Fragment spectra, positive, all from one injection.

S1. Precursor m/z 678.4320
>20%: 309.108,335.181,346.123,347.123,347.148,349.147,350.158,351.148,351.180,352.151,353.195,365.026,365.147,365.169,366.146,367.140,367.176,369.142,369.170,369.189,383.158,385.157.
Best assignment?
Candidate ion formulas, none certain: C34H61N3NaO9+ 0.21. It comes off at 5.0 min.

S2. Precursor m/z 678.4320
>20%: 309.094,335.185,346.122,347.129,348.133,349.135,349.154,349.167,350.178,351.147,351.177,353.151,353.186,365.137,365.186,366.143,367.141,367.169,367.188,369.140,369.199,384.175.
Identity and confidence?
Candidate ion formulas, none certain: C34H61N3NaO9+ 0.15. It comes off at 5.0 min.

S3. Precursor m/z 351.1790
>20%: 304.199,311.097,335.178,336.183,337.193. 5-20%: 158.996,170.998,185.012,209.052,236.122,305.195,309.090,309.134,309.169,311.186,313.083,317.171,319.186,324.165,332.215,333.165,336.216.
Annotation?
Tentative composition C17H28NaO6+. It comes off at 5.0 min.

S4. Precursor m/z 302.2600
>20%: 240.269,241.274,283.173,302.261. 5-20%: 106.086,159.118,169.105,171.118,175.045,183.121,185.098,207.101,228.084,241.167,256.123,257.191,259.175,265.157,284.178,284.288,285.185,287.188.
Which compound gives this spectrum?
Fragments with one fitting formula: 171.118 C13H15+, 159.118 C12H15+. It comes off at 5.0 min.

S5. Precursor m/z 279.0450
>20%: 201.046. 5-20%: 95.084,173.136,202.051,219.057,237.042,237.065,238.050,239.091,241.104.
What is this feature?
Candidate ion formulas, none certain: C12H11N2O4S+ 0.22. It comes off at 5.1 min.

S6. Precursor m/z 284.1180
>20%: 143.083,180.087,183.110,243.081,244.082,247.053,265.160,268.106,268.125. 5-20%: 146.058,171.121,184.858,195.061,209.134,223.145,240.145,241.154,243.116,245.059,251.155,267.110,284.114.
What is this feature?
Not annotated. It comes off at 5.1 min.

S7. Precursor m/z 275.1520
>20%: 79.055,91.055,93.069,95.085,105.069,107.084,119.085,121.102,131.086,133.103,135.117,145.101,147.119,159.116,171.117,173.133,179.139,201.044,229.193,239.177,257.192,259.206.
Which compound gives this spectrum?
Fragments with one fitting formula: 173.133 C13H17+, 171.117 C13H15+, 145.101 C11H13+, 135.117 C10H15+, 131.086 C10H11+, 121.102 C9H13+, 119.085 C9H11+, 95.085 C7H11+, 91.055 C7H7+, 79.055 C6H7+. It comes off at 5.1 min.

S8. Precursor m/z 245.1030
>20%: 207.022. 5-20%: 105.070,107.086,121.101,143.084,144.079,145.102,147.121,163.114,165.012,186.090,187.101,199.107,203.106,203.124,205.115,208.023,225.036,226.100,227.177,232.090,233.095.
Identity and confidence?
Fragments with one fitting formula: 121.101 C9H13+, 107.086 C8H11+, 105.070 C8H9+. It comes off at 5.1 min.

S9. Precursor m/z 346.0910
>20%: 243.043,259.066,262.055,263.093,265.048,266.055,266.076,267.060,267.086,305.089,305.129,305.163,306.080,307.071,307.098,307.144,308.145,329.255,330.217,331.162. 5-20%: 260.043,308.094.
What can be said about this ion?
Candidate ion formulas, none certain: C10H21NO10P+ 0.20. It comes off at 5.1 min.

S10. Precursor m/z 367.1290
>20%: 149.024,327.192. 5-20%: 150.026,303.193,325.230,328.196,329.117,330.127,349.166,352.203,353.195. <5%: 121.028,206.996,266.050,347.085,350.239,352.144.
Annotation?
Tentative composition C20H19N2O5+. It comes off at 5.2 min.
Annotated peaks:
- m/z 149.024 C8H5O3+

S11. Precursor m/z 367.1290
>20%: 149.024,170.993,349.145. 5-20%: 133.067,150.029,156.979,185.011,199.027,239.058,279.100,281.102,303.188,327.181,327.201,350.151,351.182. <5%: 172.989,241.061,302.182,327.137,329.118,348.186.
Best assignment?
Tentative composition C20H19N2O5+. A better scan would help confirm this. It comes off at 5.2 min.
Annotated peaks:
- m/z 241.061 C13H9N2O3+ (loss of C7H10O2)
- m/z 149.024 C8H5O3+

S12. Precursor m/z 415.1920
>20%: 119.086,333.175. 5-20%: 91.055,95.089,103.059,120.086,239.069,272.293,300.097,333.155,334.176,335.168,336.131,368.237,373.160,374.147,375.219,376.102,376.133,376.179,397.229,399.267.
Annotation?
Fragments with one fitting formula: 119.086 C9H11+, 91.055 C7H7+. It comes off at 5.2 min.

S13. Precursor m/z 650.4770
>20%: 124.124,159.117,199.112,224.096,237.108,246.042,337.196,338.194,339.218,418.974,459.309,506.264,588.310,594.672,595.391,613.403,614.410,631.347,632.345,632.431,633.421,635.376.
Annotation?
Tentative composition C34H69NO8P+. It comes off at 5.2 min.

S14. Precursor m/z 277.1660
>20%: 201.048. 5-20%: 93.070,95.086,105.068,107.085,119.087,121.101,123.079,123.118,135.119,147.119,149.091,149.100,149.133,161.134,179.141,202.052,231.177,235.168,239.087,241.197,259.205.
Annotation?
Fragments with one fitting formula: 149.133 C11H17+, 123.118 C9H15+, 121.101 C9H13+, 107.085 C8H11+, 95.086 C7H11+, 93.070 C7H9+. It comes off at 5.2 min.

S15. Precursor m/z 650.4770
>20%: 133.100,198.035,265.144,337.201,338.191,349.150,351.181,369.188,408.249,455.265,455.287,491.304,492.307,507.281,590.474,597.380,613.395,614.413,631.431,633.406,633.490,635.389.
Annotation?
Tentative composition C34H69NO8P+. It comes off at 5.3 min.

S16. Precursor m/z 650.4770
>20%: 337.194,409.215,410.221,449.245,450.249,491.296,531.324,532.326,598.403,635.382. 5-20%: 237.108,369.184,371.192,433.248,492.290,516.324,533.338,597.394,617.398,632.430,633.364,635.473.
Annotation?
Tentative composition C34H69NO8P+. A better scan would help confirm this. Some main peaks are unassigned, so the spectrum may be mixed. It comes off at 5.3 min.

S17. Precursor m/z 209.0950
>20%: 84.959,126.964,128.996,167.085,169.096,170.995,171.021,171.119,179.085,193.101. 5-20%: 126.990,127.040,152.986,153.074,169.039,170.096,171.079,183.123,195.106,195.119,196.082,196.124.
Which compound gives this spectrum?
Neutral losses: CH2O to 179.085, C2H2O to 167.085. Fragments with one fitting formula: 127.040 C6H7O3+. It comes off at 5.3 min.

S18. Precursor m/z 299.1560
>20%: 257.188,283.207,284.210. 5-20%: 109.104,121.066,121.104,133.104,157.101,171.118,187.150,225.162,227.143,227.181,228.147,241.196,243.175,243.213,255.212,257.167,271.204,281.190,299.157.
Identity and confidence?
Fragments with one fitting formula: 157.101 C12H13+. It comes off at 5.3 min.

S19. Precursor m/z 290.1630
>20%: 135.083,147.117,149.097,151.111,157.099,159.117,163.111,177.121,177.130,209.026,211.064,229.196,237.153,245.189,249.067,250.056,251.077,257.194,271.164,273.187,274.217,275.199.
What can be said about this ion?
Fragments with one fitting formula: 159.117 C12H15+, 147.117 C11H15+. It comes off at 5.4 min.

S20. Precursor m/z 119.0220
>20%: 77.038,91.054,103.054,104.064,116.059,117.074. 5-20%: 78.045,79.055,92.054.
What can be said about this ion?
Unknown. It comes off at 5.4 min.

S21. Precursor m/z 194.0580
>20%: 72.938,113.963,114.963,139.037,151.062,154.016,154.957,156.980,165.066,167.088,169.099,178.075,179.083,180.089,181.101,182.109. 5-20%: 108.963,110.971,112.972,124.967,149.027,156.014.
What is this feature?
No annotation. It comes off at 5.4 min.

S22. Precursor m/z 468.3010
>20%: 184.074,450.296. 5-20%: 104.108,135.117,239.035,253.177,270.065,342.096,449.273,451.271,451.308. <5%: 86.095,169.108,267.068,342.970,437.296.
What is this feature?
Fragments with one fitting formula: 135.117 C10H15+, 104.108 C5H14NO+. It comes off at 5.5 min.

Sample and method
Species: Lecanicillium psalliotae
Instrument: Xevo TQ MS
Strain: H35
Medium: white rice
Dataset: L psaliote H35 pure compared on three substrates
Keywords: Hyperparasite fungi
MassIVE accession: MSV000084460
